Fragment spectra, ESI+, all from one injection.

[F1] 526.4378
(509.409, 199) | (327.202, 999) (C14H31O8+ (loss of C13H29N)) | (286.152, 75) | (265.177, 242) | (258.149, 65) | (195.122, 45) (C8H19O5+) | (183.212, 87) | (177.113, 175) | (133.085, 703) | (117.087, 357) | (89.060, 343) | (88.975, 89) | (71.083, 144)
Call: Best ion formula, uncertain: C27H60NO8+. This scan alone may not settle the call. Confidence 0.77. RT 775 s.
Structure candidates for C27H56O8 [M+NH4]+, most likely first: 10% CCCCCCCCCCCCCOCCOCCOCCOCCOCCOCCOCCO; 3% CCCCCCCCCCCC(C)OCCOCCOCCOCCOCCOCCOCCO (in silico); 87% none of these

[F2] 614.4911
(556.335, 332) | (415.252, 33) | (371.225, 126) (C16H35O9+) | (327.200, 45) (C14H31O8+) | (313.274, 118) (C19H37O3+) | (309.132, 152) | (270.316, 92) (C18H40N+) | (221.113, 58) | (220.182, 322) (C15H24O+•) | (183.103, 106) (C10H15O3+) | (177.110, 86) | (155.072, 168) (C11H9N+•) | (139.075, 71) (C8H11O2+) | (136.113, 76) | (135.101, 52) (C6H15O3+) | (133.084, 113) | (117.091, 303) (C6H13O2+) | (89.060, 999) (C4H9O2+) | (87.043, 182) | (80.022, 101)
Call: Best ion formula, uncertain: C31H68NO10+. Confidence 0.51. RT 800 s.
Structure candidates for C31H64O10 [M+NH4]+, most likely first: 16% CCCCCCCCCCCCCOCCOCCOCCOCCOCCOCCOCCOCCOCCO; 84% none of these

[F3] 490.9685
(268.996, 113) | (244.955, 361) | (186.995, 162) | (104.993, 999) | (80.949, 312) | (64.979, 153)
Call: Reads as salt cluster ion (C10H15O10ClNa7+). Confidence 0.83. RT 827 s.

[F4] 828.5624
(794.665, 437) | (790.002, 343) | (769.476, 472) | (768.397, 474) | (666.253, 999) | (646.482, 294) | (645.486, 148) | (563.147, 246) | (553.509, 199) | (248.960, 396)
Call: Best ion formula, uncertain: C46H80NNaO8P+. This scan alone may not settle the call. RT 815 s.

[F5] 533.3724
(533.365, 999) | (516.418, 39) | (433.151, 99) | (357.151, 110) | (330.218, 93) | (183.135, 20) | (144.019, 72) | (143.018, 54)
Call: Best ion formula, uncertain: C26H54NaO9+. This ion alone may not settle the call. RT 781 s.

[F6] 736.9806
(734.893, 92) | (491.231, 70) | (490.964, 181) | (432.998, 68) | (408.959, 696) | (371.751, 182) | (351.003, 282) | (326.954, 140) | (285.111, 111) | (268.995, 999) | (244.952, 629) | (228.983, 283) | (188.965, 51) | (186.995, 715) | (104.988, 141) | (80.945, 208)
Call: Reads as salt cluster ion (C16H24O16ClNa10+). Confidence 0.80. RT 825 s.

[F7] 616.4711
(616.463, 999) (C30H66NO11+ precursor) | (600.438, 44) | (599.434, 352) (C30H63O11+ (loss of NH3)) | (524.231, 304) | (459.281, 206) (C20H43O11+ (loss of C10H23N)) | (453.349, 87) | (327.196, 131) (C21H27O3+) | (266.168, 135) (C19H22O+•) | (89.059, 510) (C4H9O2+)
Call: Best ion formula, uncertain: C30H66NO11+. This scan alone may not settle the call. Confidence 0.64. RT 804 s.
Structure candidates for C30H62O11 [M+NH4]+, most likely first: 20% CCCCCCCCCCOCCOCCOCCOCCOCCOCCOCCOCCOCCOCCO; 3% CCCCCCC(CCC)OCCOCCOCCOCCOCCOCCOCCOCCOCCOCCO; 3% CCCCCCCCCCC(O)COCCOCCOCCOCCOCCOCCOCCOCCOCCO; 74% none of these

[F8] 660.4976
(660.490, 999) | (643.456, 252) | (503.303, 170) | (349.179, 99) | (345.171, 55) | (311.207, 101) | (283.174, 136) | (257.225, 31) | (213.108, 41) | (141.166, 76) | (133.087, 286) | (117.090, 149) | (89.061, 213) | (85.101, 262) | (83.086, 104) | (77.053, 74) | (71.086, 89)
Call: Small ions: 85.101 C6H13+, 83.086 C6H11+, 71.086 C5H11+. RT 784 s.

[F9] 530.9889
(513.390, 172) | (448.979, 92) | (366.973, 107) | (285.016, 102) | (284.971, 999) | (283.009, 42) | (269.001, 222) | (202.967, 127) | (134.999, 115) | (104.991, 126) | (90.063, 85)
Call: Likely inorganic or metal-containing ion. Confidence 0.80. RT 833 s.

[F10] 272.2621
(272.259, 999) (C16H34NO2+ precursor) | (231.085, 22) | (188.086, 34) | (85.064, 100) (C5H9O+ (loss of C11H25NO))
Call: Best ion formula, uncertain: C16H34NO2+. This scan alone may not settle the call. Confidence 0.54. RT 780 s.

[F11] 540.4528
(540.447, 175) (C28H62NO8+ precursor) | (524.419, 98) (C27H58NO8+ (loss of CH4)) | (523.422, 191) (C28H59O8+ (loss of NH3)) | (522.383, 132) | (328.206, 54) | (327.201, 999) (C14H31O8+) | (210.120, 160) | (177.113, 86) | (133.085, 222) | (89.057, 139)
Call: C28H62NO8+; most likely C28H58O8 as [M+NH4]+. No structure assigned. Confidence 0.85. RT 779 s.
Structure candidates for C28H58O8 [M+NH4]+, most likely first: 13% CCCCCCCCCCCCCCOCCOCCOCCOCCOCCOCCOCCO; 6% CCCCCCCCCCCCC(C)OCCOCCOCCOCCOCCOCCOCCO (in silico); 81% none of these

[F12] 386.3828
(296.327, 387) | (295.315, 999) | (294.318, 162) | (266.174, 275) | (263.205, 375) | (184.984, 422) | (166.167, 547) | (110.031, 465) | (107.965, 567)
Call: The ion is C27H48N+. This scan alone may not settle the call. RT 812 s.

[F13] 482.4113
(379.301, 201) | (335.132, 72) | (334.167, 115) | (294.130, 206) | (284.178, 342) | (283.174, 999) (C12H27O7+ (loss of C13H29N)) | (265.160, 47) | (224.204, 269) | (195.144, 25) | (183.105, 102) | (177.110, 46) | (133.085, 688) | (99.117, 331) (C7H15+) | (89.059, 242) | (71.085, 133) (C5H11+)
Call: C25H56NO7+; most likely C25H52O7 as [M+NH4]+. No structure assigned. Likely class: Organooxygen compounds. This scan alone may not settle the call. Confidence 0.92. RT 790 s.
Structure candidates for C25H52O7 [M+NH4]+, most likely first: 30% CCCCCCCCCCCCCOCCOCCOCCOCCOCCOCCO; 4% CCCCCCCCCCCC(C)OCCOCCOCCOCCOCCOCCO (in silico); 3% CC(C)CCCCCCCCCCOCCOCCOCCOCCOCCOCCO; 63% none of these

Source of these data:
Acquired on: 6560 Q-TOF LC/MS
Study design: Untargeted LC-HRMS lipidomics platform applied to zebrafish liver tissue.
Run type: pooled QC
Study: Lipidomics of zebrafish liver tissues
